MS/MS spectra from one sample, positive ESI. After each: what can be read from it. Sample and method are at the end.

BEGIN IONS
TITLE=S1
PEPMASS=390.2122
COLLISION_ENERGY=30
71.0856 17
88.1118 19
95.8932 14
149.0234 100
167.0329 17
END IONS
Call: Low-mass fragments fit 88.1118 C5H14N+, 71.0856 C5H11+. The spectrum may be mixed. RT = 7.7 min

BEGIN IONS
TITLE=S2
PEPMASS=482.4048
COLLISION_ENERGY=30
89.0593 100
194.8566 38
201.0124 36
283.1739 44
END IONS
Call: Ion C25H56NO7+, likely [M+NH4]+ of C25H52O7; structure open. A better scan would help confirm this. (p = 0.92). RT = 7.6 min.
Assigned peaks: 283.1739 C12H27O7+
Structure candidates for C25H52O7 [M+NH4]+, most likely first: CCCCCCCCCCCCCOCCOCCOCCOCCOCCOCCO, p=30%; CCCCCCCCCCCC(C)OCCOCCOCCOCCOCCOCCO (in silico), p=4%; CC(C)CCCCCCCCCCOCCOCCOCCOCCOCCOCCO, p=3%; none of these, p=63%

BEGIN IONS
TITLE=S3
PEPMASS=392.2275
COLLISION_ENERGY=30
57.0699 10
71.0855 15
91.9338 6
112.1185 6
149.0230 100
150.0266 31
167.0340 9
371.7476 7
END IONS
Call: Ion formula probably C18H34NO8+. The call may need more than this one scan. (p = 0.72) The spectrum may be mixed. RT = 7.7 min.
Assigned peaks: 57.0699 C4H9+; 71.0855 C5H11+; 149.0230 C8H5O3+; 167.0340 C8H7O4+

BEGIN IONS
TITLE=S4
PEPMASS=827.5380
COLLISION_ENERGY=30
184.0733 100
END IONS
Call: The ion is C46H78NNaO8P+. The selected precursor is its M+1 isotope peak. (p = 0.96). RT = 7.7 min

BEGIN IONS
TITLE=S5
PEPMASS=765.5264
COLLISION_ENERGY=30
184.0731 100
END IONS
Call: Ion formula probably C43H75NO8P+. RT = 7.7 min

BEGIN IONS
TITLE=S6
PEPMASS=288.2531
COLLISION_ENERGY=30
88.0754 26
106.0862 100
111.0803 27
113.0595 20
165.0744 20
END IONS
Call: Ion C16H34NO3+, likely [M+H]+ of C16H33NO3; structure open. (p = 0.75) The spectrum may be mixed. RT = 7.6 min.
Assigned peaks: 88.0754 C4H10NO+; 106.0862 C4H12NO2+; 111.0803 C7H11O+; 113.0595 C6H9O2+
Structure candidates for C16H33NO3 [M+H]+, most likely first: Lauryl diethanolamide, CCCCCCCCCCCC(=O)N(CCO)CCO, p=32%; none of these, p=68%

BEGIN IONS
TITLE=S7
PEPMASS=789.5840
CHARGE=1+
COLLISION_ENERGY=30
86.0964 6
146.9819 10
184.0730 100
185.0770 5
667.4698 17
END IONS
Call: A weak lead: PS O-37:2, C43H82NO9P, [M+H]+. The selected precursor is its M+1 isotope peak. (p = 0.66) The spectrum may be mixed. RT = 7.7 min

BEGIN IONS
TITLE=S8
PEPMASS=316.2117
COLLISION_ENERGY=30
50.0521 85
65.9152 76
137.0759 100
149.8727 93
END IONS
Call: Ion formula probably C16H30NO5+. A better scan would help confirm this. Much of the strong signal is not assigned to this ion. The spectrum may be mixed. RT = 7.6 min

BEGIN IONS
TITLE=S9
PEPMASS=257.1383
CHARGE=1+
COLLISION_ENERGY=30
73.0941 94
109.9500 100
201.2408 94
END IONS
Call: Ion formula probably C13H21O5+. Another ion of the same compound would help confirm this. Much of the strong signal is not assigned to this ion. RT = 7.6 min

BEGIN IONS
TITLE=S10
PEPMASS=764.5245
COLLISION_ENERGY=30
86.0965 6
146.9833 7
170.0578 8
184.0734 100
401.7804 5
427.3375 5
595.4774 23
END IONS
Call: Tentatively CCC=CCC=CCC=CCCCCCCCC(=O)OC(COC(=O)CCCCC=CCC=CCC=CCCCCC)COP(=O)(O)OCCN(C)C or a related isomer (C43H74NO8P, [M+H]+). (p = 0.51). RT = 7.6 min.
Assigned peaks: 86.0965 C5H12N+; 146.9833 C4H4O4P+; 170.0578 C4H13NO4P+; 184.0734 C5H15NO4P+

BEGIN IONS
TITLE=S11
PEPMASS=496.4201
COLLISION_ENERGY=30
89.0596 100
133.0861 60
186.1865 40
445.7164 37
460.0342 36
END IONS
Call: Ion formula probably C26H58NO7+. A better scan would help confirm this. (p = 0.70). RT = 7.7 min.
Structure candidates for C26H54O7 [M+NH4]+, most likely first: 3,6,9,12,15,18-Hexaoxadotriacontan-1-ol, CCCCCCCCCCCCCCOCCOCCOCCOCCOCCOCCO, p=22%; none of these, p=78%

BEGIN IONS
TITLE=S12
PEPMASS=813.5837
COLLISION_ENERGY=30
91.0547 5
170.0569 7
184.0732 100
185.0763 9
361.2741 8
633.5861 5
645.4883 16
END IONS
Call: Ion formula probably C45H83NO9P+. RT = 7.6 min

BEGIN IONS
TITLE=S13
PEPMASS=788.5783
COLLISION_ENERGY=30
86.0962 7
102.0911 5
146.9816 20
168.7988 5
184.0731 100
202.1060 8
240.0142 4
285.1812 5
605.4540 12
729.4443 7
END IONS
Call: A weak lead: PS O-37:2, C43H82NO9P, [M+H]+. (p = 0.69). RT = 7.7 min.
Assigned peaks: 86.0962 C5H12N+; 102.0911 C5H12NO+; 184.0731 C5H15NO4P+; 202.1060 C9H16NO4+; 285.1812 C12H30O5P+; 605.4540 C33H66O7P+

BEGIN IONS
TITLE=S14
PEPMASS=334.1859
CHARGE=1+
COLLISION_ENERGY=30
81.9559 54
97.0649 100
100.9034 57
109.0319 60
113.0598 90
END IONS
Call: Ion C15H28NO7+, likely [M+NH4]+ of C15H24O7; structure open. A better scan would help confirm this. (p = 0.75). RT = 7.6 min.
Assigned peaks: 97.0649 C6H9O+; 113.0598 C6H9O2+

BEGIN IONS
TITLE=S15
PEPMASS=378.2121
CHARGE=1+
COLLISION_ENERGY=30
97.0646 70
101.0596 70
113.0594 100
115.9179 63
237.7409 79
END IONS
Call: Ion formula probably C17H32NO8+. A better scan would help confirm this. (p = 0.84). RT = 7.6 min.
Assigned peaks: 97.0646 C6H9O+; 101.0596 C5H9O2+; 113.0594 C6H9O2+

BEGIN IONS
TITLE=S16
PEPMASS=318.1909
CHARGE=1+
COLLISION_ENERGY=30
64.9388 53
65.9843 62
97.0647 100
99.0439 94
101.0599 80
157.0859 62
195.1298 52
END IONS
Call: Ion formula probably C15H28NO6+. A better scan would help confirm this. (p = 0.81). RT = 7.6 min.
Assigned peaks: 97.0647 C6H9O+; 99.0439 C5H7O2+; 101.0599 C5H9O2+; 157.0859 C8H13O3+

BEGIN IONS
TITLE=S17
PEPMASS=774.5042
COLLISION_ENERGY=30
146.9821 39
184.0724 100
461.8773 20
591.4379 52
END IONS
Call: Ion formula probably C42H74NNaO8P+. (p = 0.86). RT = 7.6 min.
Assigned peaks: 146.9821 C2H5NaO4P+

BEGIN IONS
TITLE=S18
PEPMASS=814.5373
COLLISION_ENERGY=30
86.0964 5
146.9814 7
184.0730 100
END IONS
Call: Ion formula probably C47H77NO8P+. RT = 7.7 min.
Assigned peaks: 86.0964 C5H12N+; 184.0730 C5H15NO4P+

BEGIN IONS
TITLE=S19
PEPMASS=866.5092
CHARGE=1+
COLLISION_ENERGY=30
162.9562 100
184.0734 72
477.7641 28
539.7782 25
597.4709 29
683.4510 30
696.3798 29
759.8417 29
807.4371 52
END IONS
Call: Likely the lipid PC 40:9 (C48H78NO8P, [M+K]+). Another ion of the same compound would help confirm this. (p = 0.82). RT = 7.6 min.
Assigned peaks: 162.9562 C2H5KO4P+; 696.3798 C38H60KNO6P+; 807.4371 C45H69KO8P+ (C3H9N lost)

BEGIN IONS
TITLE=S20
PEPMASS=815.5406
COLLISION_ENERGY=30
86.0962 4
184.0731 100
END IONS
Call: Likely the lipid PE 42:9 (C47H76NO8P, [M+H]+). The selected precursor is its M+1 isotope peak. (p = 0.85) The spectrum may be mixed. RT = 7.7 min

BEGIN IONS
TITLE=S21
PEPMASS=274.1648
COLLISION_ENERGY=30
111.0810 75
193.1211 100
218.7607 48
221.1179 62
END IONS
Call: Ion formula probably C13H24NO5+. (p = 0.82). RT = 7.7 min.
Assigned peaks: 111.0810 C7H11O+; 193.1211 C12H17O2+ (CH7NO3 lost)

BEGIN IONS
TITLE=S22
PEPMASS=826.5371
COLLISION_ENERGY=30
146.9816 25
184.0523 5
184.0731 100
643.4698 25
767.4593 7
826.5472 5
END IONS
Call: The ion is C46H78NNaO8P+. A better scan would help confirm this. (p = 0.97). RT = 7.7 min.
Assigned peaks: 146.9816 C2H5NaO4P+; 767.4593 C43H69NaO8P+ (C3H9N lost)

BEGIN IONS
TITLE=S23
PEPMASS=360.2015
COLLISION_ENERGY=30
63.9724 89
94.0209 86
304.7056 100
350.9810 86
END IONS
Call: Ion formula probably C17H30NO7+. Another ion of the same compound would help confirm this. Much of the strong signal is not assigned to this ion. The spectrum may be mixed. RT = 7.7 min

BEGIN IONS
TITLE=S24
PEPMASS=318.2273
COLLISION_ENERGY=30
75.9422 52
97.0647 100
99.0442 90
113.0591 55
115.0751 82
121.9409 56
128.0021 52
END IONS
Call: Ion formula probably C16H32NO5+. (p = 0.70) The spectrum may be mixed. RT = 7.6 min.
Assigned peaks: 97.0647 C6H9O+; 99.0442 C5H7O2+; 113.0591 C6H9O2+; 115.0751 C6H11O2+

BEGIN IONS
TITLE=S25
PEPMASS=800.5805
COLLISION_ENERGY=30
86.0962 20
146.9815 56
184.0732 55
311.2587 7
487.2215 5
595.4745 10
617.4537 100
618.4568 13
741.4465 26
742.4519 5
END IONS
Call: Ion C44H83NO9P+, likely [M+H]+ of C44H82NO9P; structure open. (p = 0.70) The spectrum may be mixed. RT = 7.7 min.
Assigned peaks: 86.0962 C5H12N+; 184.0732 C5H15NO4P+; 617.4537 C34H66O7P+

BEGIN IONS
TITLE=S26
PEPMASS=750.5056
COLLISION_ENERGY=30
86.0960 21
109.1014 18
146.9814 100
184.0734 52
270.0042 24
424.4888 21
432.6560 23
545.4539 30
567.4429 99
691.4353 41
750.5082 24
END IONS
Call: Ion C40H74NNaO8P+, likely [M+Na]+ of C40H74NO8P; structure open. (p = 0.78). RT = 7.6 min.
Assigned peaks: 86.0960 C5H12N+; 109.1014 C8H13+; 146.9814 C2H5NaO4P+; 750.5082 C40H74NNaO8P+ precursor

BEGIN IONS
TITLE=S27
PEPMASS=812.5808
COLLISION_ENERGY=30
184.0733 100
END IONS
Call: Ion formula probably C45H83NO9P+. RT = 7.6 min.
Assigned peaks: 184.0733 C5H15NO4P+

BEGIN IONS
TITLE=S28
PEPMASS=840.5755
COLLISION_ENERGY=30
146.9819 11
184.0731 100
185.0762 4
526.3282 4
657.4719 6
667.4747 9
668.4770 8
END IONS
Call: Likely the lipid PC 38:5;O2 (C46H82NO10P, [M+H]+). (p = 0.75) The spectrum may be mixed. RT = 7.7 min.
Assigned peaks: 184.0731 C5H15NO4P+; 526.3282 C28H49NO6P+; 657.4719 C40H65O7+

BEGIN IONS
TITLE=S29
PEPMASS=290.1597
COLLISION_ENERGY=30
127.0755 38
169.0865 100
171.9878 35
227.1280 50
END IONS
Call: Ion C13H24NO6+, likely [M+NH4]+ of C13H20O6; structure open. A better scan would help confirm this. (p = 0.79). RT = 7.7 min.
Assigned peaks: 127.0755 C7H11O2+; 169.0865 C9H13O3+; 227.1280 C12H19O4+ (CH5NO2 lost)

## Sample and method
MS platform: Thermo Orbitrap ID-X Tribrid
Sample: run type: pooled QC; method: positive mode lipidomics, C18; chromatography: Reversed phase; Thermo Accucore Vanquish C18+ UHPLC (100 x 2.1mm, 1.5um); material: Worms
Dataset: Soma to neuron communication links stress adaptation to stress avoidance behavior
